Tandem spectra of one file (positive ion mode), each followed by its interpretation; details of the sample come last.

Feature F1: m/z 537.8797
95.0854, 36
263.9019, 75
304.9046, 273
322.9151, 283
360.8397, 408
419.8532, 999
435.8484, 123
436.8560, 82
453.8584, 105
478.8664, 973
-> Likely inorganic or metal-containing ion. Estimated probability 0.80. Observed at 27.0 min.

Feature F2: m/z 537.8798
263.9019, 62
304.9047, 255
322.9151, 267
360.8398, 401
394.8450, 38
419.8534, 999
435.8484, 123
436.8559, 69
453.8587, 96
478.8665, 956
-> Likely inorganic or metal-containing ion. Estimated probability 0.80. Observed at 26.1 min.

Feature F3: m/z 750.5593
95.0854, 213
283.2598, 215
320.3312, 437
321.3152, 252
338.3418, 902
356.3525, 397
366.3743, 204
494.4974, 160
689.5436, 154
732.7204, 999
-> Low-mass fragments fit 95.0854 C7H11+. Observed at 26.6 min.

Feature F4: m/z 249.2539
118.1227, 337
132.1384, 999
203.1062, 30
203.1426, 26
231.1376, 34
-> Low-mass fragments fit 132.1384 C7H18NO+, 118.1227 C6H16NO+. Observed at 26.0 min.

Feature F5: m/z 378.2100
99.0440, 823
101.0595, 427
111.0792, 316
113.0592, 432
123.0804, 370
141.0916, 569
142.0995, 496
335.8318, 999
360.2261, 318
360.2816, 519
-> Low-mass fragments fit 123.0804 C8H11O+, 101.0595 C5H9O2+, 99.0440 C5H7O2+. Observed at 26.9 min.

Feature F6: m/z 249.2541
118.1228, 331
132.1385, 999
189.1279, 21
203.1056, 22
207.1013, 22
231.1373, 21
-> Low-mass fragments fit 132.1385 C7H18NO+, 118.1228 C6H16NO+. Observed at 26.2 min.

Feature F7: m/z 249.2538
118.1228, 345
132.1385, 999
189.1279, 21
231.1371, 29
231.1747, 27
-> Low-mass fragments fit 132.1385 C7H18NO+, 118.1228 C6H16NO+. Observed at 26.7 min.

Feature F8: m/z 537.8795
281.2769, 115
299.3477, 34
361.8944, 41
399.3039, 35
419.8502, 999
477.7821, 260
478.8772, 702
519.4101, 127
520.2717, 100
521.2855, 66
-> Likely inorganic or metal-containing ion. This scan alone may not settle the call. Estimated probability 0.78. Observed at 26.9 min.

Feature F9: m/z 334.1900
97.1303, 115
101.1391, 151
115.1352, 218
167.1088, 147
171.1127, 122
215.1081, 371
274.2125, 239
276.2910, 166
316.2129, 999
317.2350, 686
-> Low-mass fragments fit 171.1127 C8H15N2O2+. Observed at 26.7 min.

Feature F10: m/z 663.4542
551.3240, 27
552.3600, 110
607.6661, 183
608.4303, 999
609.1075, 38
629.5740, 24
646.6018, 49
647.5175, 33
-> Ion formula C42H64O4P+; adduct and structure open. This scan alone may not settle the call. Observed at 27.1 min.

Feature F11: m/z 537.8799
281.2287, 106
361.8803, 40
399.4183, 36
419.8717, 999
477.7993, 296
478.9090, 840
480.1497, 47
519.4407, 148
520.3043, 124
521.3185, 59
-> Likely inorganic or metal-containing ion. This scan alone may not settle the call. Estimated probability 0.78. Observed at 26.0 min.

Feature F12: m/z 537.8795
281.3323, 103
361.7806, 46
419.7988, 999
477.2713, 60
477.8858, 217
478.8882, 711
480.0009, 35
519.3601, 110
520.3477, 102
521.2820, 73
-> Likely inorganic or metal-containing ion. This scan alone may not settle the call. Estimated probability 0.78. Observed at 26.3 min.

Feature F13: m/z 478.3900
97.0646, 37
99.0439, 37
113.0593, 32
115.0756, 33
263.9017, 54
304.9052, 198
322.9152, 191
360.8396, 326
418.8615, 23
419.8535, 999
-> Ion formula probably C29H52NO4+. This scan alone may not settle the call. Some main peaks are unassigned, so the spectrum may be mixed. Observed at 26.1 min.

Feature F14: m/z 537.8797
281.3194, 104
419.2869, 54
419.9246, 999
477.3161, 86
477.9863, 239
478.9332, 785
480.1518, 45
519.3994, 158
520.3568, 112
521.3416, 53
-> Likely inorganic or metal-containing ion. This scan alone may not settle the call. Estimated probability 0.78. Observed at 27.0 min.

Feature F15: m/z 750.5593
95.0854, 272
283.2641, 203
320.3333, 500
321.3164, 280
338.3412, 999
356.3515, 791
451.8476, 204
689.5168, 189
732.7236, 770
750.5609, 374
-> Low-mass fragments fit 95.0854 C7H11+. Observed at 26.8 min.

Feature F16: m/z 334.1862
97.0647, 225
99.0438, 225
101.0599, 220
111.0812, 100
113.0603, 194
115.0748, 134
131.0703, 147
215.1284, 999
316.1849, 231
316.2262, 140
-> Tentative formulas, best first: C15H28NO7+ (score 0.16, explains 47%). Low-mass fragments fit 131.0703 C6H11O3+, 101.0599 C5H9O2+, 99.0438 C5H7O2+, 97.0647 C6H9O+. Observed at 27.2 min.

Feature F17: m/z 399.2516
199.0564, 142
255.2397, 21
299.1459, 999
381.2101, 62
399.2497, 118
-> Ion formula C18H40O7P+; adduct and structure open. This scan alone may not settle the call. Some main peaks are unassigned, so the spectrum may be mixed. Observed at 27.1 min.

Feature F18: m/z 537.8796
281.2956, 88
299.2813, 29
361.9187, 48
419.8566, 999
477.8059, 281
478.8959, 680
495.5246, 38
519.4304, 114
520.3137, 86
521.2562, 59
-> Likely inorganic or metal-containing ion. Estimated probability 0.80. Observed at 26.7 min.

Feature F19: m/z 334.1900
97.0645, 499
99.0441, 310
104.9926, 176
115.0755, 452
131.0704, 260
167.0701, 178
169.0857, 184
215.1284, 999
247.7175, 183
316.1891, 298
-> Low-mass fragments fit 131.0704 C6H11O3+, 115.0755 C6H11O2+, 99.0441 C5H7O2+, 97.0645 C6H9O+. Observed at 26.7 min.

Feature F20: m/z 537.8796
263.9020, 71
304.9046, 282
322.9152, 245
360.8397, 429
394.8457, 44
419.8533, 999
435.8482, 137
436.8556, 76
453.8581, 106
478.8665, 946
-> Likely inorganic or metal-containing ion. Estimated probability 0.80. Observed at 26.5 min.

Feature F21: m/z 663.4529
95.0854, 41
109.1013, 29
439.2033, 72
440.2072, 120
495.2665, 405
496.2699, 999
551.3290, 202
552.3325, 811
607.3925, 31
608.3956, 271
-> [M+H]+ of C42H63O4P, probably Tris(2,4-di-tert-butylphenyl)phosphate, CC(C)(C)c1ccc(OP(=O)(Oc2ccc(C(C)(C)C)cc2C(C)(C)C)Oc2ccc(C(C)(C)C)cc2C(C)(C)C)c(C(C)(C)C)c1. Observed at 26.9 min.

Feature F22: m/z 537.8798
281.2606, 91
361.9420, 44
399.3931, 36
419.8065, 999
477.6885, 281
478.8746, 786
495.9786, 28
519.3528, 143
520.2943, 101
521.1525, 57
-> Likely inorganic or metal-containing ion. Estimated probability 0.80. Observed at 26.2 min.

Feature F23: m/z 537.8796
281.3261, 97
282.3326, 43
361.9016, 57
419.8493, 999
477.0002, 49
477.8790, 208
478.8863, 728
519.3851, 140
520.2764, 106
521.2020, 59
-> Likely inorganic or metal-containing ion. This scan alone may not settle the call. Estimated probability 0.78. Observed at 26.5 min.

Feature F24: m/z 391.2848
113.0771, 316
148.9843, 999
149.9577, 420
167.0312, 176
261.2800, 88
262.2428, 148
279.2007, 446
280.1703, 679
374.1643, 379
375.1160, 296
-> Ion formula probably C24H39O4+. This scan alone may not settle the call. Some main peaks are unassigned, so the spectrum may be mixed. Observed at 26.5 min.

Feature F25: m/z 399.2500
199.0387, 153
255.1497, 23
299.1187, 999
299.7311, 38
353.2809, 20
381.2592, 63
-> Ion formula C18H40O7P+; adduct and structure open. This scan alone may not settle the call. Some main peaks are unassigned, so the spectrum may be mixed. Observed at 26.6 min.

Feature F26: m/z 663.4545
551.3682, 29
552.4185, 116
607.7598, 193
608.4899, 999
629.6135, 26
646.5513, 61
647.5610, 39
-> Ion formula probably C42H64O4P+. This scan alone may not settle the call. Some main peaks are unassigned, so the spectrum may be mixed. Observed at 26.7 min.

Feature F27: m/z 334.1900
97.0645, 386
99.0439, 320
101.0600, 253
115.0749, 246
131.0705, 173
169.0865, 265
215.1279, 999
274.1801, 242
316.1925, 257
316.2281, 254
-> Low-mass fragments fit 169.0865 C9H13O3+, 131.0705 C6H11O3+, 115.0749 C6H11O2+, 101.0600 C5H9O2+, 99.0439 C5H7O2+, 97.0645 C6H9O+. Observed at 26.4 min.

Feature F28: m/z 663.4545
95.0855, 999 [C7H11+]
97.1011, 442 [C7H13+]
109.1013, 711 [C8H13+]
111.1168, 291 [C8H15+]
123.1171, 440 [C9H15+]
137.1329, 243 [C10H17+]
239.2372, 181 [C16H31O+]
309.2801, 155
496.2705, 434
552.3323, 350
-> [M+H]+ of C42H63O4P; best candidate, uncertain: Tris(2,4-di-tert-butylphenyl)phosphate, CC(C)(C)c1ccc(OP(=O)(Oc2ccc(C(C)(C)C)cc2C(C)(C)C)Oc2ccc(C(C)(C)C)cc2C(C)(C)C)c(C(C)(C)C)c1. This scan alone may not settle the call. Estimated probability 0.61. Observed at 26.6 min.
Candidates for C42H63O4P [M+H]+, with the chance of each: Tris(2,4-di-tert-butylphenyl)phosphate, CC(C)(C)c1ccc(OP(=O)(Oc2ccc(C(C)(C)C)cc2C(C)(C)C)Oc2ccc(C(C)(C)C)cc2C(C)(C)C)c(C(C)(C)C)c1, p=61%; not listed, p=39%

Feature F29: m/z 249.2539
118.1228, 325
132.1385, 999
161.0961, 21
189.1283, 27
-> Low-mass fragments fit 132.1385 C7H18NO+, 118.1228 C6H16NO+. Observed at 26.3 min.

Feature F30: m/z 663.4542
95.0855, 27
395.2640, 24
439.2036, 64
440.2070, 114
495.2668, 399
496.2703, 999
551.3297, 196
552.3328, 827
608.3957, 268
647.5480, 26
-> [M+H]+ of C42H63O4P, probably Tris(2,4-di-tert-butylphenyl)phosphate, CC(C)(C)c1ccc(OP(=O)(Oc2ccc(C(C)(C)C)cc2C(C)(C)C)Oc2ccc(C(C)(C)C)cc2C(C)(C)C)c(C(C)(C)C)c1. Observed at 27.1 min.

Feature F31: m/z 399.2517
98.9841, 95 [H4O4P+]
101.0960, 138 [C6H13O+ (piece *CCOCCCC)]
124.9999, 57 [C2H6O4P+]
143.0106, 223 [C2H8O5P+]
199.0733, 999 [C6H16O5P+]
213.0549, 133
296.2950, 74
299.1624, 222 [C12H28O6P+ (piece *OP(=O)(OCCOCCCC)OCCOCCCC)]
353.3198, 46
381.3161, 66
-> [M+H]+ of C18H39O7P, probably Tri(butoxyethyl)phosphate, CCCCOCCOP(=O)(OCCOCCCC)OCCOCCCC. Estimated probability 0.90. Observed at 26.1 min.
Candidates for C18H39O7P [M+H]+, with the chance of each: Tri(butoxyethyl)phosphate, CCCCOCCOP(=O)(OCCOCCCC)OCCOCCCC, p=90%; not listed, p=10%

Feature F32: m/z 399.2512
199.0893, 146
299.1779, 999 [C16H28O3P+ (C2H12O4 lost)]
381.3166, 59
-> [M+H]+ of C18H39O7P, probably Tri(butoxyethyl)phosphate, CCCCOCCOP(=O)(OCCOCCCC)OCCOCCCC. This scan alone may not settle the call. Estimated probability 0.83. Observed at 26.8 min.
Candidates for C18H39O7P [M+H]+, with the chance of each: Tri(butoxyethyl)phosphate, CCCCOCCOP(=O)(OCCOCCCC)OCCOCCCC, p=83%; not listed, p=17%

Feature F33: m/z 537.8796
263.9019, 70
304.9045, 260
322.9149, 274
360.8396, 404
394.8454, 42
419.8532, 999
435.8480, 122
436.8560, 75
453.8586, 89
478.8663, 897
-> Likely inorganic or metal-containing ion. Estimated probability 0.80. Observed at 26.7 min.

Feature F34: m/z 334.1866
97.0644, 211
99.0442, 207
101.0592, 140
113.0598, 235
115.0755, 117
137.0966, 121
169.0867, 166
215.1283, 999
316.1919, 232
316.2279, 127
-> Low-mass fragments fit 137.0966 C9H13O+, 115.0755 C6H11O2+, 113.0598 C6H9O2+, 99.0442 C5H7O2+, 97.0644 C6H9O+. Observed at 26.1 min.

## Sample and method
Instrument: LTQ Velos ETD
Run type: blank
Method: LC-MS/MS lipidomics, positive mode
Study: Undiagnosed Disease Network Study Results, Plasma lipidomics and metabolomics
